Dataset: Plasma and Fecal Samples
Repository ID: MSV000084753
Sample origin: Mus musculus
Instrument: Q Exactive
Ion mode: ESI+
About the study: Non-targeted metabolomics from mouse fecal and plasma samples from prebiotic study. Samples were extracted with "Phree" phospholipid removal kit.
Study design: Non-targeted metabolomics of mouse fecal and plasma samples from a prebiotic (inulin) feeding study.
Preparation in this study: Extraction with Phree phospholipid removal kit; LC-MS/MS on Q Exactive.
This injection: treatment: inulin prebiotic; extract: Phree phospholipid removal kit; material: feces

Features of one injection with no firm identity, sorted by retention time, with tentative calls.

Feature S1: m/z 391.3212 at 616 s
391.321 999 precursor, 373.314 26, 359.295 413 C24H39O2+ (CH4O lost), 321.327 37, 303.232 28 C20H31O2+ (C5H12O lost), 289.217 22 C19H29O2+,
261.221 88 C18H29O+, 175.148 38 C13H19+, 173.132 27 C13H17+, 165.128 37 C11H17O+, 161.133 54 C12H17+, 159.117 26 C12H15+,
149.133 21 C11H17+, 149.024 40, 147.117 48 C11H15+, 145.101 30 C11H13+, 135.117 27 C10H15+, 133.101 48 C10H13+,
131.086 25 C10H11+, 123.117 47 C9H15+, 123.044 147 C7H7O2+, 121.102 40 C9H13+, 119.086 65 C9H11+, 111.045 59 C6H7O2+,
109.102 82 C8H13+, 107.086 39 C8H11+, 105.070 48 C8H9+, 99.081 84 C6H11O+, 97.102 69 C7H13+, 95.086 125 C7H11+,
93.071 42 C7H9+, 91.055 26 C7H7+, 85.065 24 C5H9O+, 83.086 59 C6H11+, 81.071 107 C6H9+, 79.055 25 C6H7+
-> Tentative composition C25H43O3+.

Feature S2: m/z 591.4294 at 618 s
573.370 15, 429.373 103 C29H49O2+, 411.362 999 C29H47O+, 393.352 18, 367.245 14, 163.148 13,
159.117 12, 157.101 24, 149.133 11, 147.117 12, 145.101 12, 135.117 16,
133.101 12, 131.086 10, 123.117 12, 121.101 14, 109.102 20, 107.086 18,
107.050 18, 97.102 14, 95.086 36, 93.070 16, 85.029 28, 83.086 12,
81.071 103 C6H9+, 79.055 14
-> Tentatively CCC(CCC(C)C1CCC2C3C(=O)C=C4CC(OC5OC(CO)C(O)C(O)C5O)CCC4(C)C3CCC12C)C(C)C or a related isomer (C35H58O7, [M+H]+). Likely class: Steroids and steroid derivatives.
Possible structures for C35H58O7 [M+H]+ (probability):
- CCC(CCC(C)C1CCC2C3C(=O)C=C4CC(OC5OC(CO)C(O)C(O)C5O)CCC4(C)C3CCC12C)C(C)C: 67%
- none of these: 33%

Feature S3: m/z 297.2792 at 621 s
297.279 94 precursor, 265.253 650 C18H33O+ (CH4O lost), 247.242 999 C18H31+ (CH6O2 lost), 209.190 44 C14H25O+ (C5H12O lost), 205.195 60, 195.175 52 C13H23O+,
191.180 159, 181.159 75 C12H21O+, 177.164 204, 167.143 95 C11H19O+, 165.164 91 C12H21+, 163.148 338 C12H19+,
153.127 131 C10H17O+, 151.148 105 C11H19+, 149.133 564 C11H17+, 139.112 146 C9H15O+, 137.133 113 C10H17+, 135.117 847 C10H15+,
129.091 65 C7H13O2+, 125.133 98 C9H17+, 125.096 179 C8H13O+, 123.117 212 C9H15+, 121.102 743 C9H13+, 111.117 335 C8H15+,
111.081 237 C7H11O+, 109.102 456 C8H13+, 107.086 442 C8H11+, 97.102 710 C7H13+, 97.065 310 C6H9O+, 95.086 686 C7H11+,
93.070 370 C7H9+, 85.102 238 C6H13+, 83.086 714 C6H11+, 83.050 63 C5H7O+, 81.071 661 C6H9+, 79.055 163 C6H7+
-> C19H37O2+; most likely C19H36O2 as [M+H]+. No structure assigned. Likely class: Fatty Acyls.

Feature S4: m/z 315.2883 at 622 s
301.237 70, 297.280 90 C19H37O2+ (H2O lost), 269.190 149, 265.253 413 C18H33O+ (CH6O2 lost), 247.242 469 C18H31+ (CH8O3 lost), 227.144 87,
213.128 69, 205.195 55, 199.112 108, 191.180 84, 187.112 999, 177.164 106,
167.144 55 C11H19O+, 163.148 155 C12H19+, 153.127 78 C10H17O+, 149.133 256 C11H17+, 139.112 97 C9H15O+, 137.133 68 C10H17+,
135.117 359 C10H15+, 131.086 63, 129.092 60 C7H13O2+, 125.097 124 C8H13O+, 123.117 134 C9H15+, 121.102 325 C9H13+,
111.117 179 C8H15+, 111.081 122 C7H11O+, 109.102 251 C8H13+, 107.086 187 C8H11+, 97.102 308 C7H13+, 97.065 113 C6H9O+,
95.086 401 C7H11+, 93.071 141 C7H9+, 85.102 115 C6H13+, 83.086 308 C6H11+, 81.071 345 C6H9+, 79.055 74 C6H7+
-> C19H39O3+; most likely C19H38O3 as [M+H]+. No structure assigned. Likely class: Fatty Acyls.
Possible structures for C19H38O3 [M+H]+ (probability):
- methyl 8-hydroxyoctadecanoate, CCCCCCCCCCC(O)CCCCCCC(=O)OC: 6%
- methyl (9R)-9-hydroxyoctadecanoate, CCCCCCCCCC(O)CCCCCCCC(=O)OC: 4%
- methyl 13-hydroxyoctadecanoate, CCCCCC(O)CCCCCCCCCCCC(=O)OC: 3%
- Octadecanoic acid, 7-hydroxy-, methyl ester, CCCCCCCCCCCC(O)CCCCCC(=O)OC: 3%
- none of these: 84%

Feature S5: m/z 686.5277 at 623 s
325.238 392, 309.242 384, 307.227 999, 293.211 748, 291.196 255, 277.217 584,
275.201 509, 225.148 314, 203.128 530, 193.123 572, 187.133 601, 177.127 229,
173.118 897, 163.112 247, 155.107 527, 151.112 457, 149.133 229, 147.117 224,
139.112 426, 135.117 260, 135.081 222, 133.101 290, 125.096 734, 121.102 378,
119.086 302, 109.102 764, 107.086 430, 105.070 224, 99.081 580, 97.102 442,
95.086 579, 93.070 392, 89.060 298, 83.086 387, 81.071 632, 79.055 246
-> By mass alone: 173.118 C9H17O3+, 163.112 C11H15O+, 155.107 C9H15O2+, 151.112 C10H15O+, 149.133 C11H17+, 147.117 C11H15+, 139.112 C9H15O+, 135.117 C10H15+, 135.081 C9H11O+, 133.101 C10H13+, 125.096 C8H13O+, 121.102 C9H13+, 119.086 C9H11+, 109.102 C8H13+, 107.086 C8H11+, 105.070 C8H9+, 99.081 C6H11O+, 97.102 C7H13+, 95.086 C7H11+, 93.070 C7H9+, 89.060 C4H9O2+, 83.086 C6H11+, 81.071 C6H9+, 79.055 C6H7+. Formula candidates: C42H73NO4P+ (score 0.24, explains 100%). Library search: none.

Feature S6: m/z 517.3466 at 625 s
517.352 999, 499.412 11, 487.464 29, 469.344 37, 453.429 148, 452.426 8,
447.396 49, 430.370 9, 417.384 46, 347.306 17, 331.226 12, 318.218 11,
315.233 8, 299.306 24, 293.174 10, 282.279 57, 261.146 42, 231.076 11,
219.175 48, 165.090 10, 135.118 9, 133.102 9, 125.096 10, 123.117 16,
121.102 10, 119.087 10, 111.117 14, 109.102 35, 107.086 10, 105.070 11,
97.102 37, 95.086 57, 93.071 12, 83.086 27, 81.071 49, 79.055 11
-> Precursor loses CH4S to 469.344. By mass alone: 135.118 C10H15+, 125.096 C8H13O+, 123.117 C9H15+, 121.102 C9H13+, 119.087 C9H11+, 111.117 C8H15+, 109.102 C8H13+, 107.086 C8H11+, 105.070 C8H9+, 97.102 C7H13+, 95.086 C7H11+, 93.071 C7H9+, 83.086 C6H11+, 81.071 C6H9+, 79.055 C6H7+. No confident formula. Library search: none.

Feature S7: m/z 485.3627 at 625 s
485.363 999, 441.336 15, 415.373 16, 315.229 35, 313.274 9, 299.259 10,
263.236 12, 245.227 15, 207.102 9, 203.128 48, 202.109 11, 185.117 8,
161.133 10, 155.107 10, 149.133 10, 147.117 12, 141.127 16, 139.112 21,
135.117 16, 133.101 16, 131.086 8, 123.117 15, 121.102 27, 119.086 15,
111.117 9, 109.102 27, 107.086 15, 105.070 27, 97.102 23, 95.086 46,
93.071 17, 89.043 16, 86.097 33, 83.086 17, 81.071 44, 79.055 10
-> By mass alone: 161.133 C12H17+, 155.107 C9H15O2+, 149.133 C11H17+, 147.117 C11H15+, 139.112 C9H15O+, 135.117 C10H15+, 133.101 C10H13+, 131.086 C10H11+, 123.117 C9H15+, 121.102 C9H13+, 119.086 C9H11+, 111.117 C8H15+, 109.102 C8H13+, 107.086 C8H11+, 105.070 C8H9+, 97.102 C7H13+, 95.086 C7H11+, 93.071 C7H9+, 86.097 C5H12N+, 83.086 C6H11+, 81.071 C6H9+, 79.055 C6H7+. No confident formula. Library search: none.

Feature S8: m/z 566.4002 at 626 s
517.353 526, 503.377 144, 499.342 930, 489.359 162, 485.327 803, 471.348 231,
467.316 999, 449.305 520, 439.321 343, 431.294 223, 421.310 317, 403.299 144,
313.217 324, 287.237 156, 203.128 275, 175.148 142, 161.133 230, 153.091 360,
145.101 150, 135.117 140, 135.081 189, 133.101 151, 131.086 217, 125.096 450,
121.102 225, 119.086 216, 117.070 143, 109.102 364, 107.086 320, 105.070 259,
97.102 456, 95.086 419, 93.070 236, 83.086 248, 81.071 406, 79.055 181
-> By mass alone: 161.133 C12H17+, 145.101 C11H13+, 135.117 C10H15+, 135.081 C9H11O+, 133.101 C10H13+, 131.086 C10H11+, 125.096 C8H13O+, 121.102 C9H13+, 119.086 C9H11+, 117.070 C9H9+, 109.102 C8H13+, 107.086 C8H11+, 105.070 C8H9+, 97.102 C7H13+, 95.086 C7H11+, 93.070 C7H9+, 83.086 C6H11+, 81.071 C6H9+, 79.055 C6H7+. No confident formula. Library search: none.

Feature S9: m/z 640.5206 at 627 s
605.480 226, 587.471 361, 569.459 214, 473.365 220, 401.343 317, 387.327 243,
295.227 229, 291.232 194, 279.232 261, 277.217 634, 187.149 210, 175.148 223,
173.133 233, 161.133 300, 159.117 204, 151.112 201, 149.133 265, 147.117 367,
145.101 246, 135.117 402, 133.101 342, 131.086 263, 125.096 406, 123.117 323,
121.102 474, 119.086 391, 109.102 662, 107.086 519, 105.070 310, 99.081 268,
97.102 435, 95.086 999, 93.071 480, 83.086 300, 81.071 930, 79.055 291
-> By mass alone: 173.133 C13H17+, 161.133 C12H17+, 159.117 C12H15+, 151.112 C10H15O+, 149.133 C11H17+, 147.117 C11H15+, 145.101 C11H13+, 135.117 C10H15+, 133.101 C10H13+, 131.086 C10H11+, 125.096 C8H13O+, 123.117 C9H15+, 121.102 C9H13+, 119.086 C9H11+, 109.102 C8H13+, 107.086 C8H11+, 105.070 C8H9+, 99.081 C6H11O+, 97.102 C7H13+, 95.086 C7H11+, 93.071 C7H9+, 83.086 C6H11+, 81.071 C6H9+, 79.055 C6H7+. No confident formula. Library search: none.

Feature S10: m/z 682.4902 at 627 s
629.441 462 C38H61O7+ (2 H2O + NH3 lost), 597.414 213, 499.342 235, 485.326 197, 467.316 308, 449.304 242,
445.333 210 C28H45O4+, 431.318 196 C27H43O4+, 413.306 460, 315.232 397 C21H31O2+, 307.227 227 C19H31O3+, 277.217 360 C18H29O2+,
263.201 200 C17H27O2+, 203.128 578 C10H19O4+, 153.091 258 C9H13O2+, 151.112 225 C10H15O+, 135.117 222 C10H15+, 135.081 318 C9H11O+,
133.101 272 C10H13+, 131.086 199 C10H11+, 125.096 999 C8H13O+, 124.081 205, 121.101 285 C9H13+, 119.086 250 C9H11+,
109.102 334 C8H13+, 107.086 481 C8H11+, 105.070 217 C8H9+, 102.068 215, 99.081 491 C6H11O+, 97.102 655 C7H13+,
95.086 549 C7H11+, 93.070 377 C7H9+, 89.060 195, 83.086 335 C6H11+, 81.071 540 C6H9+, 79.055 220 C6H7+
-> Tentative composition C38H68NO9+.

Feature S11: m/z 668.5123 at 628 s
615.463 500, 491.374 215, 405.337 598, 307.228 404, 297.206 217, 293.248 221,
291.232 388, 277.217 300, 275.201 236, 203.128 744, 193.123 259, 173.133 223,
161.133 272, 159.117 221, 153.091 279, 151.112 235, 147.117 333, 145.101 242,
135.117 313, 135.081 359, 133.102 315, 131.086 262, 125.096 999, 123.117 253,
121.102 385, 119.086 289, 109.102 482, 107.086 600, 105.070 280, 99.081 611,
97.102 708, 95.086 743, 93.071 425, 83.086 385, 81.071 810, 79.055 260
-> By mass alone: 173.133 C13H17+, 161.133 C12H17+, 159.117 C12H15+, 151.112 C10H15O+, 147.117 C11H15+, 145.101 C11H13+, 135.117 C10H15+, 135.081 C9H11O+, 133.102 C10H13+, 131.086 C10H11+, 125.096 C8H13O+, 123.117 C9H15+, 121.102 C9H13+, 119.086 C9H11+, 109.102 C8H13+, 107.086 C8H11+, 105.070 C8H9+, 99.081 C6H11O+, 97.102 C7H13+, 95.086 C7H11+, 93.071 C7H9+, 83.086 C6H11+, 81.071 C6H9+, 79.055 C6H7+. Formula candidates: C38H70NO8+ (score 0.26, explains 100%). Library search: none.

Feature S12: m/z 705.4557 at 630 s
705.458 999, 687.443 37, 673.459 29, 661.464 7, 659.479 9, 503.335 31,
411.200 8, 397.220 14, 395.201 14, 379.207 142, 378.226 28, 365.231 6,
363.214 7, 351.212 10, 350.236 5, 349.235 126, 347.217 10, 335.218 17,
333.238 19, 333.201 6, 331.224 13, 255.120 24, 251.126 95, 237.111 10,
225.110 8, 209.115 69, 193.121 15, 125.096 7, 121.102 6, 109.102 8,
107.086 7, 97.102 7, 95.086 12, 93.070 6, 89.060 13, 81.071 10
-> By mass alone: 109.102 C8H13+, 97.102 C7H13+, 95.086 C7H11+, 89.060 C4H9O2+, 81.071 C6H9+. No confident formula. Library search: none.

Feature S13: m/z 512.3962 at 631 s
477.358 999 C29H49O5+ (H2O + NH3 lost), 471.349 122, 463.341 308, 445.331 813 C28H45O4+ (CH9NO2 lost), 413.305 280 C27H41O3+ (C2H13NO3 lost), 307.228 101 C19H31O3+,
293.248 104 C19H33O2+, 261.222 110 C18H29O+, 208.133 172 C12H18NO2+, 203.128 368 C10H19O4+, 196.133 149 C11H18NO2+, 165.128 147 C11H17O+,
161.133 105 C12H17+, 153.091 157 C9H13O2+, 151.112 132 C10H15O+, 149.133 110 C11H17+, 147.117 123 C11H15+, 135.117 171 C10H15+,
135.081 219 C9H11O+, 133.101 138 C10H13+, 131.086 113 C10H11+, 125.096 723 C8H13O+, 123.117 135 C9H15+, 121.102 215 C9H13+,
119.086 128 C9H11+, 109.102 334 C8H13+, 107.086 389 C8H11+, 105.070 141 C8H9+, 99.081 154 C6H11O+, 97.102 642 C7H13+,
95.086 495 C7H11+, 93.070 239 C7H9+, 91.055 117 C7H7+, 83.086 243 C6H11+, 81.071 438 C6H9+, 79.055 175 C6H7+
-> C29H54NO6+; most likely C29H50O6 as [M+NH4]+. No structure assigned.

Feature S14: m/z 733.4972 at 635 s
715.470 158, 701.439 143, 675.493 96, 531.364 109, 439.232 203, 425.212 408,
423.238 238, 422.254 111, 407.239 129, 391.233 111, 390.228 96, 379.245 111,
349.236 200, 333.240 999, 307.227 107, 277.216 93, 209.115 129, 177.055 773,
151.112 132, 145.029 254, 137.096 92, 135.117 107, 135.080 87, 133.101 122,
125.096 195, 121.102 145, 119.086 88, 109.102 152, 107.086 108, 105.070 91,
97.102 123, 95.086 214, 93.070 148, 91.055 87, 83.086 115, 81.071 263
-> By mass alone: 151.112 C10H15O+, 137.096 C9H13O+, 135.117 C10H15+, 133.101 C10H13+, 125.096 C8H13O+, 121.102 C9H13+, 119.086 C9H11+, 109.102 C8H13+, 107.086 C8H11+, 105.070 C8H9+, 97.102 C7H13+, 95.086 C7H11+, 93.070 C7H9+, 91.055 C7H7+, 83.086 C6H11+, 81.071 C6H9+. No confident formula. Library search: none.

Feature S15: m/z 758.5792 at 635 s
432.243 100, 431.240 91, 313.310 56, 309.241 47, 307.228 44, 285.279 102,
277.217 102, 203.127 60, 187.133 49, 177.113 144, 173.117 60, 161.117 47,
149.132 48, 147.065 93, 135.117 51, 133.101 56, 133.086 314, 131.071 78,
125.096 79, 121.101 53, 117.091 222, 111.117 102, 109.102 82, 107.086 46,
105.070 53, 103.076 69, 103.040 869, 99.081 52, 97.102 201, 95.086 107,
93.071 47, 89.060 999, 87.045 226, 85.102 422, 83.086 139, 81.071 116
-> Formula candidates: C42H80NO10+ (score 0.82, explains 93%). Top candidate: [M+H]+ of C42H79NO10. If C42H80NO10+: assigned ions: 313.310 C20H41O2+, 307.228 C19H31O3+, 285.279 C18H37O2+, 277.217 C18H29O2+, 187.133 C10H19O3+, 173.117 C9H17O3+, 161.117 C8H17O3+, 149.132 C11H17+, 147.065 C6H11O4+, 135.117 C10H15+, 133.101 C10H13+, 131.071 C6H11O3+, 125.096 C8H13O+, 121.101 C9H13+, 117.091 C6H13O2+, 111.117 C8H15+, 109.102 C8H13+, 107.086 C8H11+, 105.070 C8H9+, 103.076 C5H11O2+, 103.040 C4H7O3+, 99.081 C6H11O+, 97.102 C7H13+, 95.086 C7H11+, 93.071 C7H9+, 87.045 C4H7O2+, 85.102 C6H13+, 83.086 C6H11+, 81.071 C6H9+. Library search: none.

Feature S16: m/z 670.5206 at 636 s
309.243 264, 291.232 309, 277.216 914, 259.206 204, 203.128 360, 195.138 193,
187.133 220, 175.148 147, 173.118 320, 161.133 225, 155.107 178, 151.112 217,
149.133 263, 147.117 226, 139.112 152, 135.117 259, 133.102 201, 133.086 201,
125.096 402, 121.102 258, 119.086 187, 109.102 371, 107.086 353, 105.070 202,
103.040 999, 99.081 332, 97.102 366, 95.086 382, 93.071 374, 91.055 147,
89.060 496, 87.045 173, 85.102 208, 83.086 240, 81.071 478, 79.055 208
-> By mass alone: 173.118 C9H17O3+, 161.133 C12H17+, 155.107 C9H15O2+, 151.112 C10H15O+, 149.133 C11H17+, 147.117 C11H15+, 139.112 C9H15O+, 135.117 C10H15+, 133.102 C10H13+, 133.086 C6H13O3+, 125.096 C8H13O+, 121.102 C9H13+, 119.086 C9H11+, 109.102 C8H13+, 107.086 C8H11+, 105.070 C8H9+, 103.040 C4H7O3+, 99.081 C6H11O+, 97.102 C7H13+, 95.086 C7H11+, 93.071 C7H9+, 91.055 C7H7+, 89.060 C4H9O2+, 87.045 C4H7O2+, 85.102 C6H13+, 83.086 C6H11+, 81.071 C6H9+, 79.055 C6H7+. No confident formula. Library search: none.
